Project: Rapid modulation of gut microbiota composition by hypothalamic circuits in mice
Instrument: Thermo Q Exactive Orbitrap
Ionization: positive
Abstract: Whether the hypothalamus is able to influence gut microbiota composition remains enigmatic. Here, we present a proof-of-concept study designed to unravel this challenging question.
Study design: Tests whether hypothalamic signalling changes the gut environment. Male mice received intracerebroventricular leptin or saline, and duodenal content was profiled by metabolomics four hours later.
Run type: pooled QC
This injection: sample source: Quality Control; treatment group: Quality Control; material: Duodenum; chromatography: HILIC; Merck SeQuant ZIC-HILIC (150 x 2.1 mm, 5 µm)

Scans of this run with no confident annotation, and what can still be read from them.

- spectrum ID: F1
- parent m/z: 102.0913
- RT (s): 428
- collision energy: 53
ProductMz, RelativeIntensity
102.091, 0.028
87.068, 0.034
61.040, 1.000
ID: Ion formula probably C5H12NO+. Much of the strong signal is not assigned to this ion. The spectrum may be mixed.

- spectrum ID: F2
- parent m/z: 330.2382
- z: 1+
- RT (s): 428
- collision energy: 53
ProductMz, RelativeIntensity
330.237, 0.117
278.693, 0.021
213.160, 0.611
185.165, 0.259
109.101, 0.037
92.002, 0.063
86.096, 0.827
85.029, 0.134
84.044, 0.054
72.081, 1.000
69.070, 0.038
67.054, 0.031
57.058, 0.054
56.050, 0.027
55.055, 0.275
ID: [M+H]+ of C16H31N3O4; a weak lead is Val-Val-Ile, CCC(C)C(NC(=O)C(NC(=O)C(N)C(C)C)C(C)C)C(=O)O or something close to it. Estimated probability 0.52.
Candidates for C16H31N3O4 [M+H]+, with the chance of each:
  Val-Val-Ile, CCC(C)C(NC(=O)C(NC(=O)C(N)C(C)C)C(C)C)C(=O)O: 0.21
  Val-Ile-Val, CCC(C)C(NC(=O)C(N)C(C)C)C(=O)NC(C(=O)O)C(C)C: 0.13
  not listed: 0.66
Peak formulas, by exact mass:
  m/z 330.237 C16H32N3O4+ precursor
  m/z 213.160 C11H21N2O2+
  m/z 185.165 C10H21N2O+
  m/z 86.096 C5H12N+
  m/z 85.029 C4H5O2+
  m/z 84.044 C4H6NO+
  m/z 72.081 C4H10N+
  m/z 55.055 C4H7+

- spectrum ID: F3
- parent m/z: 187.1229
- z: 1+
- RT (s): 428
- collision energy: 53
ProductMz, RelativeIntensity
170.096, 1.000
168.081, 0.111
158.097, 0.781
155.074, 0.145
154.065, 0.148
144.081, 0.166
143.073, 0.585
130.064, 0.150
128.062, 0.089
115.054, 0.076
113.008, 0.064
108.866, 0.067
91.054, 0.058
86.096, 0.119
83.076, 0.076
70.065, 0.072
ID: [M+H]+ of C12H14N2; best candidate, uncertain: Tetrahydroharman, CC1NCCc2c1[nH]c1ccccc21. Estimated probability 0.60.
Candidates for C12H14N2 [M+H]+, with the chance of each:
  Tetrahydroharman, CC1NCCc2c1[nH]c1ccccc21: 0.60
  1-methyl-2,3,4,5-tetrahydro-1H-pyrido[4,3-b]indole, CC1NCCc2[nH]c3ccccc3c21: 0.06
  not listed: 0.34
Peak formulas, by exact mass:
  m/z 170.096 C12H12N+ loss of NH3
  m/z 158.097 C11H12N+ loss of CH3N
  m/z 155.074 C11H9N+•
  m/z 144.081 C10H10N+ loss of C2H5N
  m/z 143.073 C10H9N+•
  m/z 130.064 C9H8N+ loss of C3H7N
  m/z 115.054 C9H7+ loss of C3H8N2
  m/z 91.054 C7H7+ loss of C5H8N2
  m/z 70.065 C4H8N+

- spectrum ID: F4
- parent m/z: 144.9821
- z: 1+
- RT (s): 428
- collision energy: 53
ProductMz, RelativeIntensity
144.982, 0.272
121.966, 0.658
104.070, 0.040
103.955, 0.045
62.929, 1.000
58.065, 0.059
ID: Reads as inorganic or metal-containing ion. Estimated probability 0.80.

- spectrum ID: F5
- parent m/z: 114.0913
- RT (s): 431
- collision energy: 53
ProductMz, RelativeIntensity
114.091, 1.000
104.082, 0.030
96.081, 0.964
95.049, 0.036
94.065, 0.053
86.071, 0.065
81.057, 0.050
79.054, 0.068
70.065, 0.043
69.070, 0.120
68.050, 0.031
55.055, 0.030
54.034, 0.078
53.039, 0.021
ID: [M+H]+ of C6H11NO; a weak lead is Caprolactam, OC1=NCCCCC1 or something close to it. Estimated probability 0.52. The spectrum may be mixed.
Candidates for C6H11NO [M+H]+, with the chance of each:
  Caprolactam, OC1=NCCCCC1: 0.50
  2-iminocyclohexan-1-ol, N=C1CCCCC1O: 0.11
  Cyclohexanone oxime, ON=C1CCCCC1: 0.08
  3-iminocyclohexan-1-ol, N=C1CCCC(O)C1: 0.04
  not listed: 0.27
Peak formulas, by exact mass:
  m/z 114.091 C6H12NO+ precursor
  m/z 96.081 C6H10N+ loss of H2O
  m/z 79.054 C6H7+ loss of H2O + NH3
  m/z 70.065 C4H8N+ loss of C2H4O
  m/z 69.070 C5H9+ loss of CH3NO
  m/z 54.034 C3H4N+ loss of C3H8O

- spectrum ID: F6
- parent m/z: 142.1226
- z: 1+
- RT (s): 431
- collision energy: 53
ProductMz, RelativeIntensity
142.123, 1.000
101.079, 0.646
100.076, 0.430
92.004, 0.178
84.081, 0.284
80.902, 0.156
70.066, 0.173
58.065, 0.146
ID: Ion formula probably C8H16NO+. Estimated probability 0.74.
Candidates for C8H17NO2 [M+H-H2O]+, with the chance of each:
  CC(=O)CC(C)NCCCO: 0.12
  not listed: 0.88
Peak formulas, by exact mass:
  m/z 142.123 C8H16NO+ precursor
  m/z 100.076 C5H10NO+ loss of C3H6
  m/z 84.081 C5H10N+ loss of C3H6O
  m/z 70.066 C4H8N+ loss of C4H8O
  m/z 58.065 C3H8N+ loss of C5H8O

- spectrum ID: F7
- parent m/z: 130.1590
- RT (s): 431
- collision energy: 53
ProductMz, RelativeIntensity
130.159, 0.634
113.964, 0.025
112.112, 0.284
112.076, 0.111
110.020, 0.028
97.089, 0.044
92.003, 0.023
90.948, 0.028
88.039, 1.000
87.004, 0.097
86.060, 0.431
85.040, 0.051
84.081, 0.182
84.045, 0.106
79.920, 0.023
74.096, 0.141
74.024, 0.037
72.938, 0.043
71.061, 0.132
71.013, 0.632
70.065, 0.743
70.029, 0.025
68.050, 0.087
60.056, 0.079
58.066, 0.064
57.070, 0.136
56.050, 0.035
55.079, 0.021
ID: Ion formula C8H20N+; adduct and structure open. Much of the strong signal is not assigned to this ion. The spectrum may be mixed.

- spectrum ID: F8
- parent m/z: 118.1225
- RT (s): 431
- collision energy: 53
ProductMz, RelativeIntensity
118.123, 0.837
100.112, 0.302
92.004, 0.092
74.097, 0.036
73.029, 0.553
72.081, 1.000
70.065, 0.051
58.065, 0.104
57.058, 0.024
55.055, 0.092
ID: [M+H]+ of C6H15NO; best candidate, uncertain: N,N-Diethylethanolamine, CCN(CC)CCO. Estimated probability 0.62. The spectrum may be mixed.
Candidates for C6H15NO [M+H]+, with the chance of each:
  N,N-Diethylethanolamine, CCN(CC)CCO: 0.62
  not listed: 0.38
Peak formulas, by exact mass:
  m/z 118.123 C6H16NO+ precursor
  m/z 100.112 C6H14N+ loss of H2O
  m/z 72.081 C4H10N+ loss of C2H6O
  m/z 70.065 C4H8N+ loss of C2H8O
  m/z 58.065 C3H8N+ loss of C3H8O
  m/z 55.055 C4H7+ loss of C2H9NO
